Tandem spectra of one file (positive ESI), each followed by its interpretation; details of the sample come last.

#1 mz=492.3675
m/z 149.058 1.00 (C9H9O2+), 309.279 0.61 (C20H37O2+ (C9H13NO3 lost)), 150.062 0.19, 106.038 0.15, 310.286 0.15, 296.265 0.13, 489.813 0.13, 105.031 0.13, 357.815 0.12, 264.269 0.12 (C18H34N+).
Identity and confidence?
Ion formula probably C29H50NO5+. Confidence 0.81. It comes off at 9.1 min.

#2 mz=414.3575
m/z 141.091 1.00 (C8H13O2+), 123.079 0.61 (C8H11O+), 399.345 0.31, 137.099 0.30, 379.335 0.29, 412.268 0.28, 141.111 0.27, 375.800 0.27, 255.196 0.27 (C15H27O3+ (C9H21NO lost)), 95.084 0.22.
Best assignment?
Ion formula probably C24H48NO4+. Confidence 0.86. It comes off at 8.6 min.

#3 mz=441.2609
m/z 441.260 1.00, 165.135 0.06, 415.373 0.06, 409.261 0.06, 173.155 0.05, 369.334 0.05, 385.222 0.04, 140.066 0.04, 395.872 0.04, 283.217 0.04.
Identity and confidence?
Ion formula C25H38NaO5+; adduct and structure open. Another ion of the same compound would help confirm this. It comes off at 8.2 min.

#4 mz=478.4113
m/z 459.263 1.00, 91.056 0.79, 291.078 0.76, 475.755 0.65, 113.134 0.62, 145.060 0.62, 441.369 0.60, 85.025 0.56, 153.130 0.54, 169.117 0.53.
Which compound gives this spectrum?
Ion formula probably C26H56NO6+. This scan alone may not settle the call. Much of the strong signal is not assigned to this ion. It comes off at 8.1 min.

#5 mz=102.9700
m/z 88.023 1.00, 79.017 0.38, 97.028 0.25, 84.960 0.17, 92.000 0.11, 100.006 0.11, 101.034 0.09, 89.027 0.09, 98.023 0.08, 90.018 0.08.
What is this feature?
Mass differences fit H2O to 84.960. No confident formula. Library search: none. It comes off at 10.0 min.

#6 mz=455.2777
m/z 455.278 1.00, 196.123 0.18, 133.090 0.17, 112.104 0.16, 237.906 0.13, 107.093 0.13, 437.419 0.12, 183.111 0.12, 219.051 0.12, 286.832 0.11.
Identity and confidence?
Ion formula probably C26H40NaO5+. Another ion of the same compound would help confirm this. It comes off at 8.4 min.

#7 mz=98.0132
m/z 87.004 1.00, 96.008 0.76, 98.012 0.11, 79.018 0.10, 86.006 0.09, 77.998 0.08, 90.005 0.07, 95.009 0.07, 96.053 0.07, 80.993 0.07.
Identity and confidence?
No confident formula. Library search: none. It comes off at 10.0 min.

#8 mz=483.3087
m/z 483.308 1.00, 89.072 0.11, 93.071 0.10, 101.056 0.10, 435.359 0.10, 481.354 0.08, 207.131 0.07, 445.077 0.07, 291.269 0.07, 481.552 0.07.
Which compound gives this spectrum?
Fragments with one fitting formula: 93.071 C7H9+, 89.072 C3H9N2O+. No confident formula. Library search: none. It comes off at 8.9 min.

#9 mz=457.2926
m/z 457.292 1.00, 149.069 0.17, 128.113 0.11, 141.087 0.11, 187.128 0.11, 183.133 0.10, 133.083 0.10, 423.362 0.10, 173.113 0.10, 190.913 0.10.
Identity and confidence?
Ion formula probably C26H42NaO5+. Another ion of the same compound would help confirm this. It comes off at 8.7 min.

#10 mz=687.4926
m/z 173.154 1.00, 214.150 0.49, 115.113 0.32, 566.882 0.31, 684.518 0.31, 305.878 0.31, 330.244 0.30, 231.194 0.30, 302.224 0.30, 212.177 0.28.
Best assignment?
Fragments with one fitting formula: 115.113 C7H15O+. No confident formula. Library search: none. It comes off at 9.9 min.

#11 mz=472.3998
m/z 188.129 1.00 (C9H18NO3+), 472.401 0.57 (C27H54NO5+ precursor), 189.131 0.20, 206.139 0.19 (C9H20NO4+), 170.119 0.13 (C9H16NO2+), 119.093 0.10, 102.058 0.09, 189.154 0.09, 107.068 0.08, 240.917 0.08.
Annotation?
Ion formula probably C27H54NO5+. Confidence 0.57. It comes off at 8.5 min.

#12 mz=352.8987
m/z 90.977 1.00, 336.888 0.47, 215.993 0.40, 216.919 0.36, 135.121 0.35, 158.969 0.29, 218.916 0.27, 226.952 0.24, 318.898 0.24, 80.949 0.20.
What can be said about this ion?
Reads as inorganic or metal-containing ion. This scan alone may not settle the call. Confidence 0.73. It comes off at 9.9 min.

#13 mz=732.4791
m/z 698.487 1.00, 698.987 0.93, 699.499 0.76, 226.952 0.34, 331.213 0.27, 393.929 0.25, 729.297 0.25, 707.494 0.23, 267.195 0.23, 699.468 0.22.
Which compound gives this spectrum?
Mass differences fit H2S to 698.487. No confident formula. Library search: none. It comes off at 9.9 min.

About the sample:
Organism: Homo sapiens
MS platform: maXis
This injection: material: skin swab, Face; method: C18 positive ESI, maXis Q-TOF; time: week 5.5; clinical group: healthy; treatment: common beauty products applied
Study: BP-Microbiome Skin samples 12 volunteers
